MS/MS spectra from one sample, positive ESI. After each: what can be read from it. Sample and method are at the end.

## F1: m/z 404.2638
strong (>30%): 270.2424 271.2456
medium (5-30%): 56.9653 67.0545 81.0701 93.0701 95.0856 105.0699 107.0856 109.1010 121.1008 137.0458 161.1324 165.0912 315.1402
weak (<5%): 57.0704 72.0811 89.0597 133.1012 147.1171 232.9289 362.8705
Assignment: Best ion formula, uncertain: C20H38NO7+. This scan alone may not settle the call. (p = 0.79). tR 294 s.
Annotated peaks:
  270.2424: C16H32NO2+
  165.0912: C10H13O2+
  161.1324: C12H17+
  121.1008: C9H13+
  109.1010: C8H13+
  107.0856: C8H11+
  105.0699: C8H9+
  95.0856: C7H11+
  93.0701: C7H9+
  81.0701: C6H9+
  67.0545: C5H7+

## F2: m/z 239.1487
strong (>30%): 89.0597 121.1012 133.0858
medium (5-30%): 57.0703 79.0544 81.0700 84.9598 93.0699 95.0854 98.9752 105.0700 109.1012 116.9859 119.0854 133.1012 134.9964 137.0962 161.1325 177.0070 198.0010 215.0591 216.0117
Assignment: [M+H]+ of C10H22O6; a weak lead is pentaethylene glycol, OCCOCCOCCOCCOCCO or something close to it. (p = 0.58). tR 294 s.
Annotated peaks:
  137.0962: C9H13O+
  121.1012: C9H13+
  119.0854: C9H11+
  109.1012: C8H13+
  105.0700: C8H9+
  95.0854: C7H11+
  93.0699: C7H9+
  89.0597: C4H9O2+
  81.0700: C6H9+
  79.0544: C6H7+
  57.0703: C4H9+
Candidates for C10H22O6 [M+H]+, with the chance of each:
  pentaethylene glycol, OCCOCCOCCOCCOCCO (43%)
  4-[2-[2-(2-hydroxyethoxy)ethoxy]ethoxy]butane-1,3-diol, OCCOCCOCCOCC(O)CCO (4%)
  1,2,5,6-tetramethoxyhexane-3,4-diol, COCC(OC)C(O)C(O)C(COC)OC (3%)
  other (50%)

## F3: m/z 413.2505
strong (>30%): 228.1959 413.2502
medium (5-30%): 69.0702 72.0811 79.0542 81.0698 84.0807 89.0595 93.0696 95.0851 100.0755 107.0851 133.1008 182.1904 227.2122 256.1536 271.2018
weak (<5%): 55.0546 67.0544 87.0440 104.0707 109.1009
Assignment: Best ion formula, uncertain: C20H38NaO7+. This ion alone may not settle the call. Some main peaks are unassigned, so the spectrum may be mixed. tR 294 s.

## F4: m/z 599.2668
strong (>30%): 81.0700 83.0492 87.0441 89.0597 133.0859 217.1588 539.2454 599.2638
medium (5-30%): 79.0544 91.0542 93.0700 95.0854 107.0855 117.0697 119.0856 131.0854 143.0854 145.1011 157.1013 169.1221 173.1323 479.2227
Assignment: Best ion formula, uncertain: C27H44NaO13+. This ion alone may not settle the call. (p = 0.72). tR 295 s.
Annotated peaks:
  599.2638: C27H44NaO13+ (precursor)
  539.2454: C25H40NaO11+ (C2H4O2 lost)
  217.1588: C15H21O+
  173.1323: C13H17+
  169.1221: C10H17O2+
  157.1013: C12H13+
  145.1011: C11H13+
  143.0854: C11H11+
  131.0854: C10H11+
  119.0856: C9H11+
  117.0697: C9H9+
  107.0855: C8H11+
  95.0854: C7H11+
  93.0700: C7H9+
  91.0542: C7H7+
  89.0597: C4H9O2+
  87.0441: C4H7O2+
  83.0492: C5H7O+
  81.0700: C6H9+
  79.0544: C6H7+

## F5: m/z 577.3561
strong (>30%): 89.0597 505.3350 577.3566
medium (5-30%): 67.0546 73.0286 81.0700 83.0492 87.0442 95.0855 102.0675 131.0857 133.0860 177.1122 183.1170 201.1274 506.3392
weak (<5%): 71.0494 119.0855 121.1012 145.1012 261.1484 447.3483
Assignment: Best ion formula, uncertain: C27H54NaO11+. (p = 0.68). tR 295 s.
Annotated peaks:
  577.3566: C27H54NaO11+ (precursor)
  261.1484: C16H21O3+
  201.1274: C14H17O+
  183.1170: C14H15+
  177.1122: C8H17O4+
  145.1012: C11H13+
  131.0857: C10H11+
  121.1012: C9H13+
  119.0855: C9H11+
  95.0855: C7H11+
  89.0597: C4H9O2+
  87.0442: C4H7O2+
  83.0492: C5H7O+
  81.0700: C6H9+
  73.0286: C3H5O2+
  71.0494: C4H7O+
  67.0546: C5H7+
Candidates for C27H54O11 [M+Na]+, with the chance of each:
  CCCCCCCCOCCOCCOCCOCCOCCOCCOCCOCCOCCC(=O)O (43%)
  other (57%)

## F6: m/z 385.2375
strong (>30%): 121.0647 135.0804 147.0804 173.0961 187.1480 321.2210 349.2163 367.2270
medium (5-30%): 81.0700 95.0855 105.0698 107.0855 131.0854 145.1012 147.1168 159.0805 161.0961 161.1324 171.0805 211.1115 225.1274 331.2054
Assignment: Likely formula C24H32O4 ([M+H]+, ion C24H33O4+). Class: Steroids and steroid derivatives. (p = 0.80). tR 296 s.
Annotated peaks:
  367.2270: C24H31O3+ (H2O lost)
  349.2163: C24H29O2+ (2 H2O lost)
  331.2054: C24H27O+ (3 H2O lost)
  321.2210: C23H29O+ (CH2O2 + H2O lost)
  225.1274: C16H17O+
  211.1115: C15H15O+
  187.1480: C14H19+
  173.0961: C12H13O+
  171.0805: C12H11O+
  161.1324: C12H17+
  161.0961: C11H13O+
  159.0805: C11H11O+
  147.1168: C11H15+
  147.0804: C10H11O+
  145.1012: C11H13+
  135.0804: C9H11O+
  131.0854: C10H11+
  121.0647: C8H9O+
  107.0855: C8H11+
  105.0698: C8H9+
  95.0855: C7H11+
  81.0700: C6H9+
Candidates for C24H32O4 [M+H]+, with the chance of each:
  CC(C=CC(=O)O)C1CCC2C3CCC4=CC(=O)C=CC4(C)C3CC(O)C12C (12%)
  CC12C=CC(=O)C=C1CCC1C2CCC2(C)C1C1CCC1C2(O)CCC(=O)O (4%)
  other (84%)

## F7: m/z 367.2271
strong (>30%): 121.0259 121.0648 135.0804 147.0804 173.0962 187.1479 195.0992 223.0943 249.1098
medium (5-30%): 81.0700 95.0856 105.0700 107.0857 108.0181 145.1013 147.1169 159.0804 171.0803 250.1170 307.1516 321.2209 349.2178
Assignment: Ion formula C24H31O3+; adduct and structure open. (p = 0.93). tR 296 s.
Annotated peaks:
  349.2178: C24H29O2+ (H2O lost)
  321.2209: C23H29O+ (CH2O2 lost)
  187.1479: C14H19+
  173.0962: C12H13O+
  171.0803: C12H11O+
  159.0804: C11H11O+
  147.1169: C11H15+
  147.0804: C10H11O+
  145.1013: C11H13+
  135.0804: C9H11O+
  121.0648: C8H9O+
  107.0857: C8H11+
  105.0700: C8H9+
  95.0856: C7H11+
  81.0700: C6H9+

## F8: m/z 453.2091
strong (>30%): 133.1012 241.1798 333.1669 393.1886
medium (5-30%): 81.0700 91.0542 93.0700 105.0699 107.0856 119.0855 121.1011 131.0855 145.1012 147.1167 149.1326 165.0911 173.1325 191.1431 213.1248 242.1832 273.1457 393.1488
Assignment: Tentative formulas, best first: C21H34NaO9+ (96% of fragment height). Neutral losses: C2H4O2 to 393.1886, C6H12O6 to 273.1457. By mass alone: 173.1325 C13H17+, 149.1326 C11H17+, 147.1167 C11H15+, 145.1012 C11H13+, 131.0855 C10H11+, 121.1011 C9H13+, 119.0855 C9H11+, 107.0856 C8H11+, 105.0699 C8H9+, 93.0700 C7H9+, 91.0542 C7H7+, 81.0700 C6H9+. tR 296 s.

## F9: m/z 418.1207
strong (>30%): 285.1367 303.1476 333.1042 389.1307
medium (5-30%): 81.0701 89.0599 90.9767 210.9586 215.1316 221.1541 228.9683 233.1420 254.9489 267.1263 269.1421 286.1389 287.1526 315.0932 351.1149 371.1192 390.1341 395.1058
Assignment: Reads as metal adduct ion. (p = 0.57). tR 297 s.

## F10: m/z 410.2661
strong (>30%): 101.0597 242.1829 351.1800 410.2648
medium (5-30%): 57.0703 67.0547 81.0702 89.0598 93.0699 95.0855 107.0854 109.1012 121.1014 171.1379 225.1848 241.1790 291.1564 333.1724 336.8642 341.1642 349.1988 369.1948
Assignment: Best ion formula, uncertain: C24H37NNaO3+. This ion alone may not settle the call. (p = 0.71). tR 297 s.
Annotated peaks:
  410.2648: C24H37NNaO3+ (precursor)
  241.1790: C14H25O3+
  225.1848: C14H25O2+
  171.1379: C10H19O2+
  121.1014: C9H13+
  109.1012: C8H13+
  107.0854: C8H11+
  101.0597: C5H9O2+
  95.0855: C7H11+
  93.0699: C7H9+
  81.0702: C6H9+
  67.0547: C5H7+
  57.0703: C4H9+

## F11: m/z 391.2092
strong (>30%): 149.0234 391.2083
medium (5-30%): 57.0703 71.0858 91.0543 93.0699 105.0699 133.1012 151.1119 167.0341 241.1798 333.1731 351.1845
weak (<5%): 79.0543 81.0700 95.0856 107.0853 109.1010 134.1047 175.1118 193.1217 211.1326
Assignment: Best ion formula, uncertain: C20H32NaO6+. This scan alone may not settle the call. (p = 0.86). tR 298 s.
Annotated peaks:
  391.2083: C20H32NaO6+ (precursor)
  241.1798: C14H25O3+
  211.1326: C12H19O3+
  193.1217: C12H17O2+
  175.1118: C12H15O+
  167.0341: C8H7O4+
  151.1119: C10H15O+
  149.0234: C8H5O3+
  109.1010: C8H13+
  107.0853: C8H11+
  105.0699: C8H9+
  95.0856: C7H11+
  93.0699: C7H9+
  91.0543: C7H7+
  81.0700: C6H9+
  79.0543: C6H7+
  71.0858: C5H11+
  57.0703: C4H9+

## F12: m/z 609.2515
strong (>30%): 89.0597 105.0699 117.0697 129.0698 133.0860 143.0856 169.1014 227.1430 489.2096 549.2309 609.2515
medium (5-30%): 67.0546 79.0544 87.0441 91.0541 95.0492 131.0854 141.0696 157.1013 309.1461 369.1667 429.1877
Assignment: Likely formula C28H42O13 ([M+Na]+, ion C28H42NaO13+). (p = 0.80). tR 298 s.
Annotated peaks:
  609.2515: C28H42NaO13+ (precursor)
  549.2309: C26H38NaO11+ (C2H4O2 lost)
  429.1877: C22H30NaO7+
  369.1667: C20H26NaO5+
  309.1461: C18H22NaO3+
  227.1430: C16H19O+
  169.1014: C13H13+
  157.1013: C12H13+
  143.0856: C11H11+
  141.0696: C11H9+
  131.0854: C10H11+
  129.0698: C10H9+
  117.0697: C9H9+
  105.0699: C8H9+
  95.0492: C6H7O+
  91.0541: C7H7+
  89.0597: C4H9O2+
  87.0441: C4H7O2+
  79.0544: C6H7+
  67.0546: C5H7+

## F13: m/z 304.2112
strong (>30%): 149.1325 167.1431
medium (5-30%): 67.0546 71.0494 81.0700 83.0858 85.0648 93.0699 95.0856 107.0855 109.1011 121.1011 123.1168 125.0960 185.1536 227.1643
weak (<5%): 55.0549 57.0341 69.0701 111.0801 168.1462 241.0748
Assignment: Likely formula C15H26O5 ([M+NH4]+, ion C15H30NO5+). (p = 0.81). tR 298 s.
Annotated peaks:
  227.1643: C13H23O3+ (C2H7NO2 lost)
  185.1536: C11H21O2+
  167.1431: C11H19O+
  149.1325: C11H17+
  125.0960: C8H13O+
  123.1168: C9H15+
  121.1011: C9H13+
  109.1011: C8H13+
  107.0855: C8H11+
  95.0856: C7H11+
  93.0699: C7H9+
  85.0648: C5H9O+
  83.0858: C6H11+
  81.0700: C6H9+
  71.0494: C4H7O+
  69.0701: C5H9+
  67.0546: C5H7+

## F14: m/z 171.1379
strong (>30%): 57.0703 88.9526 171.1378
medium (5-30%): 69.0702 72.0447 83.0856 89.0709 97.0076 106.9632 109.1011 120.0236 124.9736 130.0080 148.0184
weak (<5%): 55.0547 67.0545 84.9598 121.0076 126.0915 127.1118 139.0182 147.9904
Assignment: Ion formula C10H19O2+; adduct and structure open. Some main peaks are unassigned, so the spectrum may be mixed. tR 299 s.

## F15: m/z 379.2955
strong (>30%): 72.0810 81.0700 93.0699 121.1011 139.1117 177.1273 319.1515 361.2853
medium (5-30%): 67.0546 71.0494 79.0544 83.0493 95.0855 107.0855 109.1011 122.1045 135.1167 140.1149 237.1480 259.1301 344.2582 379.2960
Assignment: Likely formula C22H38N2O3 ([M+H]+, ion C22H39N2O3+). (p = 0.74). tR 299 s.
Annotated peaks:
  379.2960: C22H39N2O3+ (precursor)
  361.2853: C22H37N2O2+ (H2O lost)
  344.2582: C22H34NO2+ (H2O + NH3 lost)
  237.1480: C14H21O3+
  177.1273: C12H17O+
  139.1117: C9H15O+
  135.1167: C10H15+
  121.1011: C9H13+
  109.1011: C8H13+
  107.0855: C8H11+
  95.0855: C7H11+
  93.0699: C7H9+
  83.0493: C5H7O+
  81.0700: C6H9+
  79.0544: C6H7+
  72.0810: C4H10N+
  71.0494: C4H7O+
  67.0546: C5H7+

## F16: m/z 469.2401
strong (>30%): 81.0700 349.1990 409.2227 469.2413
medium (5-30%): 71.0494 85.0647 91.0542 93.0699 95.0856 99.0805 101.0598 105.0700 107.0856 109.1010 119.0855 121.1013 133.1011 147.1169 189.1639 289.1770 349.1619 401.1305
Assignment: Neutral losses: C6H12O6 to 289.1770. By mass alone: 147.1169 C11H15+, 121.1013 C9H13+, 119.0855 C9H11+, 109.1010 C8H13+, 107.0856 C8H11+, 105.0700 C8H9+, 101.0598 C5H9O2+, 99.0805 C6H11O+, 95.0856 C7H11+, 93.0699 C7H9+, 91.0542 C7H7+, 81.0700 C6H9+, 71.0494 C4H7O+. tR 299 s.

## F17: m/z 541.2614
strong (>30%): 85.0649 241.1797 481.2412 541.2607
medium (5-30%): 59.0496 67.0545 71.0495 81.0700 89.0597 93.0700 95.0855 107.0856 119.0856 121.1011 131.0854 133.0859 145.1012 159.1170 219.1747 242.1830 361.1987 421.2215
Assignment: Tentative formulas, best first: C25H42NaO11+ (95% of fragment height). Neutral losses: C2H4O2 to 481.2412, C6H12O6 to 361.1987. By mass alone: 159.1170 C12H15+, 145.1012 C11H13+, 131.0854 C10H11+, 121.1011 C9H13+, 119.0856 C9H11+, 107.0856 C8H11+, 95.0855 C7H11+, 93.0700 C7H9+, 89.0597 C4H9O2+, 85.0649 C5H9O+, 81.0700 C6H9+, 71.0495 C4H7O+, 67.0545 C5H7+, 59.0496 C3H7O+. tR 300 s.

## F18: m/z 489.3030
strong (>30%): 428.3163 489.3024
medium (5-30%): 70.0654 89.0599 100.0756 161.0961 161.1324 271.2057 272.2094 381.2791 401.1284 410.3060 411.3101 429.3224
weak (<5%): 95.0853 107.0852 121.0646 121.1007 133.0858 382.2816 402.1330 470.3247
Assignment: By mass alone: 161.1324 C12H17+, 121.1007 C9H13+, 107.0852 C8H11+, 95.0853 C7H11+, 89.0599 C4H9O2+, 70.0654 C4H8N+. tR 301 s.

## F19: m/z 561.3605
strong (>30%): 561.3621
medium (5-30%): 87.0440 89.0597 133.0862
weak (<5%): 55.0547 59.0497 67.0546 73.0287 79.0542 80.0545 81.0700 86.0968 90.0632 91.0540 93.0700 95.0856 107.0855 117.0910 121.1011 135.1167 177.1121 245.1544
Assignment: Likely formula C27H54O10 ([M+Na]+, ion C27H54NaO10+). Class: Organooxygen compounds. This ion alone may not settle the call. (p = 0.89). tR 301 s.
Annotated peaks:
  561.3621: C27H54NaO10+ (precursor)
  245.1544: C16H21O2+
  177.1121: C8H17O4+
  135.1167: C10H15+
  121.1011: C9H13+
  117.0910: C6H13O2+
  107.0855: C8H11+
  95.0856: C7H11+
  93.0700: C7H9+
  91.0540: C7H7+
  89.0597: C4H9O2+
  87.0440: C4H7O2+
  81.0700: C6H9+
  79.0542: C6H7+
  73.0287: C3H5O2+
  67.0546: C5H7+
  59.0497: C3H7O+
  55.0547: C4H7+

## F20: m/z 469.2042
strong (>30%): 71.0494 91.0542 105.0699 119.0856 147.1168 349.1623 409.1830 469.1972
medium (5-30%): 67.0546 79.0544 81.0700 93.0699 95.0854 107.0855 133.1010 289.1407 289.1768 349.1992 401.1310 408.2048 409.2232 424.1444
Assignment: Neutral losses: C2H4O2 to 409.1830, C6H12O6 to 289.1407. By mass alone: 147.1168 C11H15+, 119.0856 C9H11+, 107.0855 C8H11+, 105.0699 C8H9+, 95.0854 C7H11+, 93.0699 C7H9+, 91.0542 C7H7+, 81.0700 C6H9+, 79.0544 C6H7+, 71.0494 C4H7O+, 67.0546 C5H7+. tR 302 s.

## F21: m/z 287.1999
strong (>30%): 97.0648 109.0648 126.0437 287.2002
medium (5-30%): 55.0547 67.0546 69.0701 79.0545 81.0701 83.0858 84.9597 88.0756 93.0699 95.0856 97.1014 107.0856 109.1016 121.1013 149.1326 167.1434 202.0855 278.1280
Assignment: [M+H]+ of C19H26O2; best candidate, uncertain: 4-Androstene-3,17-dione, CC12CCC3C(CCC4=CC(=O)CCC43C)C1CCC2=O. Class: Steroids and steroid derivatives. (p = 0.59). tR 303 s.
Annotated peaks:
  287.2002: C19H27O2+ (precursor)
  167.1434: C11H19O+
  149.1326: C11H17+
  121.1013: C9H13+
  109.1016: C8H13+
  109.0648: C7H9O+
  107.0856: C8H11+
  97.1014: C7H13+
  97.0648: C6H9O+
  95.0856: C7H11+
  93.0699: C7H9+
  83.0858: C6H11+
  81.0701: C6H9+
  79.0545: C6H7+
  69.0701: C5H9+
  67.0546: C5H7+
  55.0547: C4H7+
Candidates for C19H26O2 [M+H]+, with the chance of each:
  4-Androstene-3,17-dione, CC12CCC3C(CCC4=CC(=O)CCC43C)C1CCC2=O (59%)
  CC1C(=O)CCC2C1CC1C2CCC2=CC(=O)CCC21C (8%)
  CC12CCC(=O)C=C1CCC1C3CCCC(=O)C3CCC12 (5%)
  CC12CCC3C(CCC4=CCC(=O)CC43C)C1CCC2=O (5%)
  other (23%)

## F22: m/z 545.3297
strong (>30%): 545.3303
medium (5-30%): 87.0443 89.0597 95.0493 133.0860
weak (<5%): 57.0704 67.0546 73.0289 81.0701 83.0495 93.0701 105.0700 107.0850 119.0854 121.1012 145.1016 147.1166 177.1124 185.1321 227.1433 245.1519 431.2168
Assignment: Best ion formula, uncertain: C26H50NaO10+. This ion alone may not settle the call. (p = 0.64). tR 304 s.
Annotated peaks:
  545.3303: C26H50NaO10+ (precursor)
  227.1433: C16H19O+
  185.1321: C14H17+
  177.1124: C8H17O4+
  147.1166: C11H15+
  145.1016: C11H13+
  121.1012: C9H13+
  119.0854: C9H11+
  107.0850: C8H11+
  105.0700: C8H9+
  95.0493: C6H7O+
  93.0701: C7H9+
  89.0597: C4H9O2+
  87.0443: C4H7O2+
  83.0495: C5H7O+
  81.0701: C6H9+
  73.0289: C3H5O2+
  67.0546: C5H7+
  57.0704: C4H9+

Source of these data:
Organism or sample type: Homo sapiens
MS platform: Q Exactive
Study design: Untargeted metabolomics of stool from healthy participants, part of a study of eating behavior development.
Extract: ethanol-water (9:1)
Method: C18 RP-UHPLC, Q Exactive, positive mode
Material: stool
Clinical group: healthy
Title: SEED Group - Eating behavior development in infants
Keywords: Metabolomics
